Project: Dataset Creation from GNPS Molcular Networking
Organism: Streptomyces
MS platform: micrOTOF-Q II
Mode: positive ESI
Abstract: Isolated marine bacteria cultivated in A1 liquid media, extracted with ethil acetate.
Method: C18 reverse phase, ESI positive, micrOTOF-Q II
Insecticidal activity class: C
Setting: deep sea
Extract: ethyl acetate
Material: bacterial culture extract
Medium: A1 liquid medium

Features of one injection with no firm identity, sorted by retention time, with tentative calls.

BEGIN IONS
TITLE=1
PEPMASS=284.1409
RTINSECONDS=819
95.084 7 C7H11+
103.050 39 C3H7N2O2+
105.067 42 C3H9N2O2+
107.077 7
109.098 12
115.053 8 C9H7+
117.070 11 C9H9+
118.069 6
119.083 24 C9H11+
129.074 7
130.063 100 C9H8N+
131.065 8
142.053 6
147.122 6
END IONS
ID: Ion C16H18N3O2+, likely [M+H]+ of C16H17N3O2; structure open. Estimated probability 0.73.

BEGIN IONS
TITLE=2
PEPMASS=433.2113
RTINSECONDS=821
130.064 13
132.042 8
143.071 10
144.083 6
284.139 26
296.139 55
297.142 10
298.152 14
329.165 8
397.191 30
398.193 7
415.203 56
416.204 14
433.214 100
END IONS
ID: Precursor loses 2 H2O to 397.191. Ranked ion formulas (unconfirmed): C18H33N4O6S+ (score 0.15, explains 100%).

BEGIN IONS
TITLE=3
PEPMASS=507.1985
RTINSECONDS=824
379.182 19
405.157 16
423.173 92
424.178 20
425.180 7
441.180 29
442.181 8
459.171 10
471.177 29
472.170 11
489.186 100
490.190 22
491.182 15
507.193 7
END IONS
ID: Precursor loses H2O to 489.186, 2 H2O to 471.177. Ranked ion formulas (unconfirmed): C24H31N2O10+ (score 0.44, explains 93%).

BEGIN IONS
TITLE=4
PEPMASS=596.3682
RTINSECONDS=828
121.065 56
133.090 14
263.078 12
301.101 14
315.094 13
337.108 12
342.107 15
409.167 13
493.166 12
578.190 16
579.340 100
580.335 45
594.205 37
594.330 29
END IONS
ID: Precursor loses NH3 to 579.340. Ranked ion formulas (unconfirmed): C34H50N3O6+ (score 0.15, explains 71%).

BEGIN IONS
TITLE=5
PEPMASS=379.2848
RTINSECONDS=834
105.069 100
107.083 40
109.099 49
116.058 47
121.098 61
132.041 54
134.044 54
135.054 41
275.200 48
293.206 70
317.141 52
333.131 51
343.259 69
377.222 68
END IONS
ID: Ion formula probably C23H39O4+.

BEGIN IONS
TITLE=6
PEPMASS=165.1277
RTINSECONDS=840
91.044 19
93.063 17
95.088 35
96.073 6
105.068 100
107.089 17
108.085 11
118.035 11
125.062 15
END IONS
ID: Ion C11H17O+, likely [M+H]+ of C11H16O; structure open. Much of the strong signal is not assigned to this ion.

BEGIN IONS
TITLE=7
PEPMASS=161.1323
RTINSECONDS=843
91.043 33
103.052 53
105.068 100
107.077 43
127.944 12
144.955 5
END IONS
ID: Ion formula probably C12H17+. Much of the strong signal is not assigned to this ion.

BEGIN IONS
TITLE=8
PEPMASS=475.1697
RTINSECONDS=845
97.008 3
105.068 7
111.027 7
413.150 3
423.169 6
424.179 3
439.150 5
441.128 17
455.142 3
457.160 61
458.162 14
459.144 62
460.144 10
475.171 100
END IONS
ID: Precursor loses H2O to 457.160. Ranked ion formulas (unconfirmed): C21H28N2NaO9+ (score 0.76, explains 94%); C27H27N2O4S+ (score 0.19, explains 97%). The first would be C21H28N2O9 as [M+Na]+. Assuming C21H28N2NaO9+: fragments: 457.160 C21H26N2NaO8+, 111.027 C2H7O5+.

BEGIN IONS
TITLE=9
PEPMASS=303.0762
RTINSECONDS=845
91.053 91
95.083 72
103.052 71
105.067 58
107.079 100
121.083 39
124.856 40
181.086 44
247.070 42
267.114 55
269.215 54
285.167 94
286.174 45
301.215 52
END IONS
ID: Ion formula C18H11N2O3+; adduct and structure open. This ion alone may not settle the call. Much of the strong signal is not assigned to this ion.

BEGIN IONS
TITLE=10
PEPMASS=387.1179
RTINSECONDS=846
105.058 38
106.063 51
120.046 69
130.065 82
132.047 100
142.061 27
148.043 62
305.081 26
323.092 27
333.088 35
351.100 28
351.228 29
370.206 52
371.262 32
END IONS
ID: Precursor loses 3 H2O to 333.088.

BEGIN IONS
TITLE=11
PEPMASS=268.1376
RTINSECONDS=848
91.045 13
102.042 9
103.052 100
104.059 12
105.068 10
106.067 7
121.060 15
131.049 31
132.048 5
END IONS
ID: Ranked ion formulas (unconfirmed): C14H22NO2S+ (score 0.28, explains 57%).

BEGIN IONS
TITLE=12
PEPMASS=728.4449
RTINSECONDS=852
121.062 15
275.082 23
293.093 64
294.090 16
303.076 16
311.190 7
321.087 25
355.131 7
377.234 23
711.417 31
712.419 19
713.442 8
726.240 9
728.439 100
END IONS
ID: Precursor loses NH3 to 711.417. Ranked ion formulas (unconfirmed): C40H62N3O9+ (score 0.09, explains 92%).

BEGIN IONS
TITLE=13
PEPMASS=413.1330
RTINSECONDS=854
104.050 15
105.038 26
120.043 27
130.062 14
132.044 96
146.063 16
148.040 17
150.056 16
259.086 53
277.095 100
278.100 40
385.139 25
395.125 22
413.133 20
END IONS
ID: Precursor loses CO to 385.139. Ranked ion formulas (unconfirmed): C19H23F2N2O4S+ (score 0.90, explains 91%). The first would be C19H22F2N2O4S as [M+H]+. Assuming C19H23F2N2O4S+: peaks explained: 395.125 C19H21F2N2O3S+, 385.139 C18H23F2N2O3S+, 146.063 C6H12NOS+.

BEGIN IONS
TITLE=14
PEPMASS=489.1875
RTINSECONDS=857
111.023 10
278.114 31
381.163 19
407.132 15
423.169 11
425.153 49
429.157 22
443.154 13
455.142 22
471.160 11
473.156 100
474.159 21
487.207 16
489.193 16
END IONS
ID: Ranked ion formulas (unconfirmed): C24H29N2O9+ (score 0.08, explains 84%).

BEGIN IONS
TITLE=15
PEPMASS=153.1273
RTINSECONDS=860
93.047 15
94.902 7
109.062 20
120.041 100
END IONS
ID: Ion formula probably C10H17O+. Much of the strong signal is not assigned to this ion.

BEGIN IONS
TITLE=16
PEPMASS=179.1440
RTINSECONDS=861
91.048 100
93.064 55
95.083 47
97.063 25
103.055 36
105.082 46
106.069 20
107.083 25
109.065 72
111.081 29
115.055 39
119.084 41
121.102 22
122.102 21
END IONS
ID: Precursor loses C5H8 to 111.081. Low-mass fragments fit 121.102 C9H13+.

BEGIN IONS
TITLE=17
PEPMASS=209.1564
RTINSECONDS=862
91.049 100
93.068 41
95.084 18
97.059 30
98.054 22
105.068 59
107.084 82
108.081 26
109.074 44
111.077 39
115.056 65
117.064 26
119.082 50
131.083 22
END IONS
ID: Unassigned.

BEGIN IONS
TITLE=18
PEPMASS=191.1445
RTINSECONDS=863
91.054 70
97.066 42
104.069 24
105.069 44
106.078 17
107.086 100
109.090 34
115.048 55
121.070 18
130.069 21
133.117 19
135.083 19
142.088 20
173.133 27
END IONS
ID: Precursor loses H2O to 173.133, C4H8 to 135.083. Low-mass fragments fit 107.086 C8H11+.

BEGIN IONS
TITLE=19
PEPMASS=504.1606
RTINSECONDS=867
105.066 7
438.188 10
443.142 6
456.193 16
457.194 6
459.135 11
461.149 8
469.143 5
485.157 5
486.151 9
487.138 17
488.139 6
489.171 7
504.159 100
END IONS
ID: Precursor loses H2O to 486.151, HNCO to 461.149, CH3NO to 459.135. Ranked ion formulas (unconfirmed): C20H30N3O10S+ (score 0.12, explains 86%).

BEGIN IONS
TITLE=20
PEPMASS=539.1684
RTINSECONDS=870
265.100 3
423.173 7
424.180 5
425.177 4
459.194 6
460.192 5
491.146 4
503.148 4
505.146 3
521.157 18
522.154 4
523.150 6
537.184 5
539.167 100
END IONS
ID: Precursor loses H2O to 521.157, 2 H2O to 503.148. Ranked ion formulas (unconfirmed): C24H31N2O10S+ (score 0.18, explains 85%).

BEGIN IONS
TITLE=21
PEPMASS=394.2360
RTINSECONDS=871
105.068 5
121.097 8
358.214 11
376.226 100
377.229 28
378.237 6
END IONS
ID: Precursor loses H2O to 376.226, 2 H2O to 358.214. Ranked ion formulas (unconfirmed): C17H36N3O5S+ (score 0.09, explains 81%).

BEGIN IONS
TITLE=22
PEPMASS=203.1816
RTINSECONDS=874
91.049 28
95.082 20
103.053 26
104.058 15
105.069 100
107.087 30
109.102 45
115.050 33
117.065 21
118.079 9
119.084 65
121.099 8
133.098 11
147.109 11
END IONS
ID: Low-mass fragments fit 109.102 C8H13+. Ranked ion formulas (unconfirmed): C15H23+ (score 0.33, explains 41%).

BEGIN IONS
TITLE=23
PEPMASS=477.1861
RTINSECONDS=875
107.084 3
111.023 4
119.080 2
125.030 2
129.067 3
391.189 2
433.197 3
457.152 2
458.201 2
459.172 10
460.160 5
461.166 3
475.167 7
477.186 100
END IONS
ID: Precursor loses NH3 to 460.160, H2O to 459.172, CO2 to 433.197. Ranked ion formulas (unconfirmed): C27H29N2O4S+ (score 0.21, explains 96%); C24H33N2O4S2+ (score 0.09, explains 91%).

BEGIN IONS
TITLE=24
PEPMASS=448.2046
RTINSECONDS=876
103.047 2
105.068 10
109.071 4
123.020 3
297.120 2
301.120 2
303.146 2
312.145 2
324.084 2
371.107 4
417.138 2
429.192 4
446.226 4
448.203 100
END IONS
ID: Not annotated.

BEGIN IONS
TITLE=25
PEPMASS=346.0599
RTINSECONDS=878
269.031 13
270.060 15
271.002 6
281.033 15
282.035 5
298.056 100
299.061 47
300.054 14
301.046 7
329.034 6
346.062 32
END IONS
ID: Precursor loses CH2O2 to 300.054, CH4S to 298.056.

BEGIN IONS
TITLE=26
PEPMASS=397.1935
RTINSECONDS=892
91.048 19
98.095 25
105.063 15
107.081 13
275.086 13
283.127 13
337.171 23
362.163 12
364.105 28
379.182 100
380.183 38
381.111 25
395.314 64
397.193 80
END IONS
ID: Precursor loses H2O to 379.182, C2H4O2 to 337.171. Low-mass fragments fit 98.095 C6H12N+.

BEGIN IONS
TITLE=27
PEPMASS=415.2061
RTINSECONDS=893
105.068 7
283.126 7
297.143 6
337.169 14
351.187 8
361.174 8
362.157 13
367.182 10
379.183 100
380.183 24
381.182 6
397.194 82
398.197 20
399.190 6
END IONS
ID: Precursor loses H2O to 397.194, 2 H2O to 379.183.

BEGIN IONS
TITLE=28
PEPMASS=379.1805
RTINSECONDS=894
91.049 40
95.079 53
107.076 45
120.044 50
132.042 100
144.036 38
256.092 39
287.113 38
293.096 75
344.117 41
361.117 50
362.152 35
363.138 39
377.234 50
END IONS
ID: Precursor loses NH3 to 362.152.

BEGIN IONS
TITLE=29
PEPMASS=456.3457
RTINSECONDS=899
114.090 8 C6H12NO+
349.061 1
396.325 33 C27H42NO+
397.327 9
411.078 1
439.078 2
454.304 1
456.345 100 precursor
END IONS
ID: Ion formula probably C29H46NO3+. Estimated probability 0.71.
